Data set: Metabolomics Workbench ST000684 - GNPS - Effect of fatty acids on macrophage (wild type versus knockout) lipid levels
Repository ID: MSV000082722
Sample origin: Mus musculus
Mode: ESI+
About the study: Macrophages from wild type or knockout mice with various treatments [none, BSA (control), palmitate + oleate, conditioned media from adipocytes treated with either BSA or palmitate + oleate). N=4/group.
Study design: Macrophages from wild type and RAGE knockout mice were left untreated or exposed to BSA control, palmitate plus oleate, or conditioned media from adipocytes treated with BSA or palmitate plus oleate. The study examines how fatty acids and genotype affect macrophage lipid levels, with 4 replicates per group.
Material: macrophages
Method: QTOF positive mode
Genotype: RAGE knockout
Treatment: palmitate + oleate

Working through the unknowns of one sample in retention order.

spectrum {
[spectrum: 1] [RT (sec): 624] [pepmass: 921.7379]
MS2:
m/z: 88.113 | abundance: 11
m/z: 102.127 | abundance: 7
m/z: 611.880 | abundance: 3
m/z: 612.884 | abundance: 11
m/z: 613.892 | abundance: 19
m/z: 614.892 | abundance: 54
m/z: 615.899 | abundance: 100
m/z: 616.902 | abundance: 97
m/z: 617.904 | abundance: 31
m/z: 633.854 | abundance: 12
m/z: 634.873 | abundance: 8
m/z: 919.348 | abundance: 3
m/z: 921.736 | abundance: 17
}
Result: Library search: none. Formula: undetermined. Fragments with one fitting formula: 102.127 C6H16N+, 88.113 C5H14N+.

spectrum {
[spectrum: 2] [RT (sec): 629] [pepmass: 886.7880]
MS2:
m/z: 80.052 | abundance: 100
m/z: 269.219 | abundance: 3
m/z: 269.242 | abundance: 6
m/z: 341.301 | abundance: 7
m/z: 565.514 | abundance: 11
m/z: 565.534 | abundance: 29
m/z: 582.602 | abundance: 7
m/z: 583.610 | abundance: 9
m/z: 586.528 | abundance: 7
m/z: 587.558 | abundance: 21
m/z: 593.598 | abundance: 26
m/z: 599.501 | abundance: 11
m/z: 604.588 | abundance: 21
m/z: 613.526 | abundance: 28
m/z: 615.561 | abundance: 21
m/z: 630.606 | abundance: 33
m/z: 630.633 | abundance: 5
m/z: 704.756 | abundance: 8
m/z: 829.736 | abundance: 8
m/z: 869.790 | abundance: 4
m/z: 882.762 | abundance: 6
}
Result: Composition C56H104NO6+; not identified further. A better scan would help confirm this.

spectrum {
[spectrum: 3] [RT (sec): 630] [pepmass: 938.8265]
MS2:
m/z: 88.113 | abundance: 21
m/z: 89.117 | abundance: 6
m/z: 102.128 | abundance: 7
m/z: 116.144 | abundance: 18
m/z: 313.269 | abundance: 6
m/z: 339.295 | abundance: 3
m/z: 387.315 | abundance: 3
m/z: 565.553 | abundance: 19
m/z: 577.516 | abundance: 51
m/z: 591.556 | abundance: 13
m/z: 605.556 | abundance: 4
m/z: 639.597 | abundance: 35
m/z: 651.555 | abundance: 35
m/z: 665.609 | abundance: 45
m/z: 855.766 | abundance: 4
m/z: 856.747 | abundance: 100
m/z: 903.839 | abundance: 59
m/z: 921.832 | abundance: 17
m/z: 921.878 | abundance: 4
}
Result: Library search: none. Formula: undetermined. Fragments with one fitting formula: 116.144 C7H18N+, 102.128 C6H16N+.

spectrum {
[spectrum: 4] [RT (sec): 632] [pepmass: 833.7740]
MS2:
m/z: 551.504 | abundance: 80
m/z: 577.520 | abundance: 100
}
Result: Ion formula probably C53H102NO5+.

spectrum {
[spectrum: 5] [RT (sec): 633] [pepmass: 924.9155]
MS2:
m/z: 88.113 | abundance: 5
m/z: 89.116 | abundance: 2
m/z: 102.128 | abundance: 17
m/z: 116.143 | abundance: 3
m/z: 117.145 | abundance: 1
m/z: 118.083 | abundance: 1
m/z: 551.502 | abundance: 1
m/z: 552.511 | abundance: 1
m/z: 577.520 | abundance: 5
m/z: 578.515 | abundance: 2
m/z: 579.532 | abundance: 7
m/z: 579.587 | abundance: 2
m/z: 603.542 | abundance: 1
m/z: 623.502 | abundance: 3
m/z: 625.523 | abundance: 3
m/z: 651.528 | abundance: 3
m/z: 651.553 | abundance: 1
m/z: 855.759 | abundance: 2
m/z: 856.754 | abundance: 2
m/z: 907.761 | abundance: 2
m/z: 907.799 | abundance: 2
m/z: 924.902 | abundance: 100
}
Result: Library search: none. Formula: undetermined. Fragments with one fitting formula: 116.143 C7H18N+, 102.128 C6H16N+.

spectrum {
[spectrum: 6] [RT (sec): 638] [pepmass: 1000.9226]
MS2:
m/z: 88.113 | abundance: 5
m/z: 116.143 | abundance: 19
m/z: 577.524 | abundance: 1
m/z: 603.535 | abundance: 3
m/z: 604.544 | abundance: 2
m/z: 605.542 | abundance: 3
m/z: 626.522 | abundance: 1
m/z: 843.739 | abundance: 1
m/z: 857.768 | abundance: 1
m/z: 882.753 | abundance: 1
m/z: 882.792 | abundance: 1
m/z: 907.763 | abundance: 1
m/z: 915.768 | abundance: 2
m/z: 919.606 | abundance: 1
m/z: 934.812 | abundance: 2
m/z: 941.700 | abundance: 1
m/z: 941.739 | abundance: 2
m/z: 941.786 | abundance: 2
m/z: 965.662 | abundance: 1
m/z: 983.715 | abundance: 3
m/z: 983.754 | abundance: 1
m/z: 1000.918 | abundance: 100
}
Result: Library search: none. Formula: undetermined. Fragments with one fitting formula: 116.143 C7H18N+, 88.113 C5H14N+.

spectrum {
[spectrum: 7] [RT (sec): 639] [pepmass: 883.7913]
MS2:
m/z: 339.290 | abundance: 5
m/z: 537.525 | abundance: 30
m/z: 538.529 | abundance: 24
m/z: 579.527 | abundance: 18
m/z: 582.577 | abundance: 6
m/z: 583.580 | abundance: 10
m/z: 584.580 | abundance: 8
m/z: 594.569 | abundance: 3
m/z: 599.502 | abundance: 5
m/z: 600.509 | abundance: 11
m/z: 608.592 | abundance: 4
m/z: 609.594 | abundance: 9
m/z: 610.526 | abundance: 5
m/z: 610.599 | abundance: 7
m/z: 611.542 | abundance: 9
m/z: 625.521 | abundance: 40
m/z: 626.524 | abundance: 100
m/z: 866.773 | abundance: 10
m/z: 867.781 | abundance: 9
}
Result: Ion formula probably C57H104NO5+.

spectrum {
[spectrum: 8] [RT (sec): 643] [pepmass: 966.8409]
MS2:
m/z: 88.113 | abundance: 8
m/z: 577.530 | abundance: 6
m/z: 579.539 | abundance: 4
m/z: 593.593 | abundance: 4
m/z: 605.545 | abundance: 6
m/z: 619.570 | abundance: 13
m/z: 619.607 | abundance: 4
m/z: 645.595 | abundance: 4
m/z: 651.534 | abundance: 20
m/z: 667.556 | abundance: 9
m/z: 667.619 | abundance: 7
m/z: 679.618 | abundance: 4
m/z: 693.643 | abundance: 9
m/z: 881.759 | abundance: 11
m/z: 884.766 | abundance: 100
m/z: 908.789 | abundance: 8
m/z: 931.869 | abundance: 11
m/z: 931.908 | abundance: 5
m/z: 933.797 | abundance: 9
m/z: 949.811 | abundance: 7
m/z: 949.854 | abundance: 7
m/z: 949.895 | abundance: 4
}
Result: Ion formula probably C62H112NO6+. A better scan would help confirm this.
Assigned peaks: 884.766 C56H102NO6+ (loss of C6H10) | 881.759 C57H101O6+ (loss of C5H11N) | 667.619 C42H83O5+ | 651.534 C43H71O4+ | 645.595 C46H77O+ | 619.570 C43H73NO+•

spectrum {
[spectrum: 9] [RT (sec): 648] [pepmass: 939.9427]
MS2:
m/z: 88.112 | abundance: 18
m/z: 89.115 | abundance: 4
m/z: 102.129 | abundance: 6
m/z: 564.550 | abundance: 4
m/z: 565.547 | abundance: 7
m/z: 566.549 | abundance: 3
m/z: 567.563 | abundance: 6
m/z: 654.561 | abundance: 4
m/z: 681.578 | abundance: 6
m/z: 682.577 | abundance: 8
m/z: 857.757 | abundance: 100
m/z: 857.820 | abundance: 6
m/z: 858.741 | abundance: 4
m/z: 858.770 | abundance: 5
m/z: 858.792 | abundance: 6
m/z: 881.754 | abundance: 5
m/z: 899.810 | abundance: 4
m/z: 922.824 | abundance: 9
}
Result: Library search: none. Formula: undetermined. Fragments with one fitting formula: 102.129 C6H16N+, 88.112 C5H14N+.

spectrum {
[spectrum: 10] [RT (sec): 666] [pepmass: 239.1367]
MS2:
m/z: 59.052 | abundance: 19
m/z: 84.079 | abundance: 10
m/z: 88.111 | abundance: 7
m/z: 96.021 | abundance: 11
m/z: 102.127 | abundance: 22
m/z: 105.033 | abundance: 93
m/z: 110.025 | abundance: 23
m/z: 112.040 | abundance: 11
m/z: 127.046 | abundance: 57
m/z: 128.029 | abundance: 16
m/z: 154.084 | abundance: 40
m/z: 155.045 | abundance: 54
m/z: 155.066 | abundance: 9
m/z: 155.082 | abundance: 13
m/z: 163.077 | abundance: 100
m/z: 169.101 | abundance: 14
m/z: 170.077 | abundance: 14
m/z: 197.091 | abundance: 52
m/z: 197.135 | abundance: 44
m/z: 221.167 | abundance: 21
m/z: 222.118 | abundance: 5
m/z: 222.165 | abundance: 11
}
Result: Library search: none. Formula: undetermined. Precursor loses C3H6 to 197.091. Fragments with one fitting formula: 102.127 C6H16N+.

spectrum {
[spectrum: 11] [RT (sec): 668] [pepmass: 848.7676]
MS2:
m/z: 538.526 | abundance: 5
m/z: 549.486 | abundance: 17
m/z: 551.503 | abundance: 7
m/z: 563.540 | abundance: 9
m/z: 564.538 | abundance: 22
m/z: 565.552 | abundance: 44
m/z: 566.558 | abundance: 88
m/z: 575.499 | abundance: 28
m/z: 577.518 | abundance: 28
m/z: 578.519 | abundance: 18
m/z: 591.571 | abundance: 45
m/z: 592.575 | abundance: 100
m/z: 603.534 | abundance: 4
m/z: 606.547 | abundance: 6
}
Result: Ion formula probably C53H102NO6+.
Assigned peaks: 606.547 C38H72NO4+ | 591.571 C39H75O3+ | 577.518 C37H69O4+ | 575.499 C37H67O4+ | 565.552 C37H73O3+ | 564.538 C36H70NO3+ | 563.540 C37H71O3+ | 551.503 C35H67O4+ | 549.486 C35H65O4+

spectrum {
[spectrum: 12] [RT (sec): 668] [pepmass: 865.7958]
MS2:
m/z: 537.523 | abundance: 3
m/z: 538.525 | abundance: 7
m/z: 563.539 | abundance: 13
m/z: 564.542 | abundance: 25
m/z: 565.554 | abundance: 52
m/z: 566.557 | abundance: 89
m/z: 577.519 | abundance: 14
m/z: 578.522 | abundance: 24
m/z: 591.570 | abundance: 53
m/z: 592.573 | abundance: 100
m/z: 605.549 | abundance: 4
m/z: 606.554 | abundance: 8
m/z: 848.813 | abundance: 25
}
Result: Ion formula probably C53H105N2O6+. Another ion of the same compound would help confirm this.

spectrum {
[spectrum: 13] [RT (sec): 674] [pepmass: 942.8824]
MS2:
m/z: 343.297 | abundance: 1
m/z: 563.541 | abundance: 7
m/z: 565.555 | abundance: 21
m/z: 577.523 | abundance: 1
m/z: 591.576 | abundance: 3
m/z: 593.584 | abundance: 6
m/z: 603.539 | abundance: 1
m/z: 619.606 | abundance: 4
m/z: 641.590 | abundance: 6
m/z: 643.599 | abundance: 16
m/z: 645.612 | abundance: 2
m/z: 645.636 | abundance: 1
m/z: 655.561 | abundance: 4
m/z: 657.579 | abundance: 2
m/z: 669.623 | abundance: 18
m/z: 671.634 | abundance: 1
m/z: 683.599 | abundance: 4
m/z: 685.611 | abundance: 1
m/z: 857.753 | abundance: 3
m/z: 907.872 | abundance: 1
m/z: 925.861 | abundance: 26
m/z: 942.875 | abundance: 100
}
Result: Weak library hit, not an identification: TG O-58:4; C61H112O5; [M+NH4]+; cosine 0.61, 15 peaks. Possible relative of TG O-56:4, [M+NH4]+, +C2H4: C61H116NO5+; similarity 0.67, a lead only. Formula: undetermined.

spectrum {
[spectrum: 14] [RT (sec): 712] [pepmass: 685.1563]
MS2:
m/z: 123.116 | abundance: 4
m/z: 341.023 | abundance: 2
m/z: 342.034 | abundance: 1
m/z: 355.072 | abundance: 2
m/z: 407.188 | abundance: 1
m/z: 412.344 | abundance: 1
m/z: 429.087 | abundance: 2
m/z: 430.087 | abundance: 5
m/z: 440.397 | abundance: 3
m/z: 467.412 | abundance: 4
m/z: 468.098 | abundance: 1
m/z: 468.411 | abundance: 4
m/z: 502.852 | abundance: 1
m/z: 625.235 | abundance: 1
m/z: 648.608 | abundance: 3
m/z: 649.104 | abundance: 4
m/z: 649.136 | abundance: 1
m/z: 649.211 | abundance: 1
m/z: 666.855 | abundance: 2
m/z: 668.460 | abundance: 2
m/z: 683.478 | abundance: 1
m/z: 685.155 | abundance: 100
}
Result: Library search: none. Formula: undetermined. Precursor loses 2 H2O to 649.136. Fragments with one fitting formula: 123.116 C9H15+.

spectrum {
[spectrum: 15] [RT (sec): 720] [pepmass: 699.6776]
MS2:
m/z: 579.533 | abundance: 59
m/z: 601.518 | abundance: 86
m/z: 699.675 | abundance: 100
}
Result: Likely inorganic or metal-containing ion.
